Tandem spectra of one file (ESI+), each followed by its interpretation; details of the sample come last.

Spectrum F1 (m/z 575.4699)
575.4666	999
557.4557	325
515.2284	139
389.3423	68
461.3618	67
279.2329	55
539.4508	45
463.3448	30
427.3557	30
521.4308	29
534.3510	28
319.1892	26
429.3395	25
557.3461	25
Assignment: Ion formula probably C36H63O5+. This scan alone may not settle the call. tR 1.9 min.
Peak assignments: 279.2329: C18H31O2+; 319.1892: C19H27O4+; 389.3423: C26H45O2+ (C10H18O3 lost); 427.3557: C29H47O2+ (C7H16O3 lost); 429.3395: C28H45O3+ (C8H18O2 lost); 461.3618: C29H49O4+ (C7H14O lost); 463.3448: C28H47O5+ (C8H16 lost); 557.4557: C36H61O4+ (H2O lost); 575.4666: precursor

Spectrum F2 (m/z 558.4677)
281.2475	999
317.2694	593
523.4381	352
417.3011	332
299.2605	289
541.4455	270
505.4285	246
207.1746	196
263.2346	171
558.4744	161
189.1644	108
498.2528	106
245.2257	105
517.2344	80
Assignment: Ion formula probably C32H64NO6+. tR 1.9 min.
Peak assignments: 189.1644: C14H21+; 207.1746: C14H23O+; 245.2257: C18H29+; 281.2475: C18H33O2+; 317.2694: C18H37O4+; 505.4285: C32H57O4+ (2 H2O + NH3 lost); 523.4381: C32H59O5+ (H2O + NH3 lost); 541.4455: C32H61O6+ (NH3 lost); 558.4744: precursor

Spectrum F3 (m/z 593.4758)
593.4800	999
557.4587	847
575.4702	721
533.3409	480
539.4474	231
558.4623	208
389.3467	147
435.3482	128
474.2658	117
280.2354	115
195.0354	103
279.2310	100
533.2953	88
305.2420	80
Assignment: C36H65O6+; most likely C36H64O6 as [M+H]+. No structure assigned. This scan alone may not settle the call. tR 1.9 min.
Peak assignments: 279.2310: C18H31O2+; 435.3482: C27H47O4+ (C9H18O2 lost); 539.4474: C36H59O3+ (3 H2O lost); 557.4587: C36H61O4+ (2 H2O lost); 575.4702: C36H63O5+ (H2O lost); 593.4800: precursor

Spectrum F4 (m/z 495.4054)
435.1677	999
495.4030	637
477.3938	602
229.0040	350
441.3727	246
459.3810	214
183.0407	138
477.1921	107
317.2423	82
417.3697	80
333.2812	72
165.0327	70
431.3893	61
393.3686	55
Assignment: Ion formula probably C30H55O5+. This scan alone may not settle the call. tR 2.0 min.

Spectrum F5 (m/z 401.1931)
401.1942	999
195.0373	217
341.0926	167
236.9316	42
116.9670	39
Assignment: Ion formula probably C21H30NaO6+. This scan alone may not settle the call. tR 2.1 min.

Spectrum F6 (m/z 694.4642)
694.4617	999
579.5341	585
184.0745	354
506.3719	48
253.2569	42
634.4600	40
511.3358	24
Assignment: Ion formula probably C35H69NO10P+. tR 2.2 min.

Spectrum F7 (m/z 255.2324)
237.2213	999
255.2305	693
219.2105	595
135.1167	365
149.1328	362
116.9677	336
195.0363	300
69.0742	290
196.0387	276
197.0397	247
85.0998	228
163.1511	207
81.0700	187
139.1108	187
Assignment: Composition C16H31O2+; not identified further. tR 2.2 min.

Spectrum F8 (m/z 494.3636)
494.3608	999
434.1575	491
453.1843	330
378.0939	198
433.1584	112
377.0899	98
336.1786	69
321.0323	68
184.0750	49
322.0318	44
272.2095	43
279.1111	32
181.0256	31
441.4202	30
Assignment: Ion formula probably C25H53NO6P+. Much of the strong signal is not assigned to this ion. tR 2.2 min.

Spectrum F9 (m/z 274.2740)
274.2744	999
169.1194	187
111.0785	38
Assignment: Composition C16H36NO2+; not identified further. This scan alone may not settle the call. tR 2.3 min.

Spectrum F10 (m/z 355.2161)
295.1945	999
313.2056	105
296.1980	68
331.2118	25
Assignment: Mass differences fit C2H2O to 313.2056, C2H4O2 to 295.1945. No formula scored well. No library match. tR 2.3 min.

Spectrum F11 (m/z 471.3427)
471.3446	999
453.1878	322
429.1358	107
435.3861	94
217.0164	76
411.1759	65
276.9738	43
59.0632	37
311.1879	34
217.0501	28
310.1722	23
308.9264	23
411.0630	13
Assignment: Composition C28H48NaO4+; not identified further. Another ion of the same compound would help confirm this. tR 2.3 min.

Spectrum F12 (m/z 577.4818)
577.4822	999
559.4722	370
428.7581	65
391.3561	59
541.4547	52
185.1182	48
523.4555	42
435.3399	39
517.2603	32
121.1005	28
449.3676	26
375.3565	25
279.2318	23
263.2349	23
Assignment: C36H65O5+; most likely C36H64O5 as [M+H]+. No structure assigned. tR 2.3 min.
Peak assignments: 121.1005: C9H13+; 185.1182: C10H17O3+; 279.2318: C18H31O2+; 391.3561: C26H47O2+ (C10H18O3 lost); 559.4722: C36H63O4+ (H2O lost); 577.4822: precursor

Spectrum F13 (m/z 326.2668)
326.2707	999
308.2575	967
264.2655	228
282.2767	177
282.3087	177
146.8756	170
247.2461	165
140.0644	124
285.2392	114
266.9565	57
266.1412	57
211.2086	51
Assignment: Ion formula probably C19H36NO3+. tR 2.3 min.

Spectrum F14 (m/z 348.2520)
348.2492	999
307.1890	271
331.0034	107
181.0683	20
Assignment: Ion formula probably C19H35NNaO3+. Another ion of the same compound would help confirm this. tR 2.3 min.

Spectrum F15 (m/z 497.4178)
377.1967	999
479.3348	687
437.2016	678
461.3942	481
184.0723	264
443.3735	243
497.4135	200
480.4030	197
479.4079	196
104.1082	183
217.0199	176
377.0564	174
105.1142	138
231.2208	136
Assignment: Mass differences fit H2O to 479.4079. Small ions: 105.1142 C3H13N4+, 104.1082 C5H14NO+. Commonly read as 104.1082 (choline), though other structures fit. No formula scored well. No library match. tR 2.3 min.

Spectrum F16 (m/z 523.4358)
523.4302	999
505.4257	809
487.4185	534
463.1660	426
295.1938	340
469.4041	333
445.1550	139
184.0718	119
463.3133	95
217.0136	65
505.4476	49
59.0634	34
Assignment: Ion formula probably C32H59O5+. This scan alone may not settle the call. tR 2.3 min.
Peak assignments: 469.4041: C32H53O2+ (3 H2O lost); 487.4185: C32H55O3+ (2 H2O lost); 505.4257: C32H57O4+ (H2O lost); 523.4302: precursor

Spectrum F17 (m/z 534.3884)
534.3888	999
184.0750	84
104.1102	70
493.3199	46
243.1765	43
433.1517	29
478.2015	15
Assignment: A weak lead: LPC O-20:2, C28H56NO6P, [M+H]+. tR 2.4 min.

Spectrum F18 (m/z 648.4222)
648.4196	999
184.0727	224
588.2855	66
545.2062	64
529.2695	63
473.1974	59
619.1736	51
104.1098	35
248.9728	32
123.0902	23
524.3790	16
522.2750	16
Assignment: Ion formula probably C33H63NO9P+. tR 2.4 min.

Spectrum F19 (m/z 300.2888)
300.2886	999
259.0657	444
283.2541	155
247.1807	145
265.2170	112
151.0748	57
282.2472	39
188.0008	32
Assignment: Ion formula probably C18H38NO2+. tR 2.5 min.

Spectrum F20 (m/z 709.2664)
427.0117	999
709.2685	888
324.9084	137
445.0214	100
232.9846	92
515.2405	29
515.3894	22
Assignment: Ranked ion formulas (unconfirmed): C27H50O19P+ (89% of fragment height). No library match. tR 2.5 min.

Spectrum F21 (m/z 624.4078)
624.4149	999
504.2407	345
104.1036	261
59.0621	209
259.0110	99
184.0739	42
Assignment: Ion formula probably C31H61NO9P+. What was isolated is the M+2 isotope of that ion. tR 2.6 min.

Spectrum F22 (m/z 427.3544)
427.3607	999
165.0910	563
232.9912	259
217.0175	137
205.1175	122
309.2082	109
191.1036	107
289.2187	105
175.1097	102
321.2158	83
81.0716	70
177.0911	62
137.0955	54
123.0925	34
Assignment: Ion formula probably C29H47O2+. tR 2.6 min.

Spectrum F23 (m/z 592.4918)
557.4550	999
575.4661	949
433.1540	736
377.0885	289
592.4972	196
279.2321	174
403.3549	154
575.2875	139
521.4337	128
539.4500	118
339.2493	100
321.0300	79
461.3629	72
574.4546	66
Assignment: C36H66NO5+; most likely C36H62O5 as [M+NH4]+. No structure assigned. tR 2.8 min.
Peak assignments: 279.2321: C18H31O2+; 403.3549: C27H47O2+ (C9H19NO3 lost); 461.3629: C29H49O4+ (C7H17NO lost); 521.4337: C36H57O2+ (H9NO3 lost); 539.4500: C36H59O3+ (2 H2O + NH3 lost); 557.4550: C36H61O4+ (H2O + NH3 lost); 575.4661: C36H63O5+ (NH3 lost); 592.4972: precursor

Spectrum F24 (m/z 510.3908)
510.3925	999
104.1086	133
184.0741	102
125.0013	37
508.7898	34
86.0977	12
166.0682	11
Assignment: Ion formula probably C26H57NO6P+. Another ion of the same compound would help confirm this. tR 2.9 min.

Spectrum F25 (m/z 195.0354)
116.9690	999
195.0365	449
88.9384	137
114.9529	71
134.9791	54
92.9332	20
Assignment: Reads as inorganic or metal-containing ion. tR 2.9 min.

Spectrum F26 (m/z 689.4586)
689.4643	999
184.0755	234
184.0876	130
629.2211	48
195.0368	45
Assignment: Ion formula probably C36H67NO9P+. What was isolated is the M+1 isotope of that ion. tR 3.0 min.

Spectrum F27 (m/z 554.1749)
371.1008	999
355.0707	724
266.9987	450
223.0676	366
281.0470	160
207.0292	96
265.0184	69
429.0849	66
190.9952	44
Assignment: Reads as siloxane background ion. tR 3.0 min.

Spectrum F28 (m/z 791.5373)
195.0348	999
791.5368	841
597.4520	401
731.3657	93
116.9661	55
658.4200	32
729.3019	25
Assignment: Ion formula probably C45H77NO8P+. tR 3.1 min.

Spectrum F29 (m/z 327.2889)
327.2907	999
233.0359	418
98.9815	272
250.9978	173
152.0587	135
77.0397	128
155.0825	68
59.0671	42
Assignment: Ion formula probably C20H39O3+. This scan alone may not settle the call. tR 3.1 min.

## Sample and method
Source given for the study: Homo sapiens/Rattus norvegicus
Method: QTOF positive mode
Project: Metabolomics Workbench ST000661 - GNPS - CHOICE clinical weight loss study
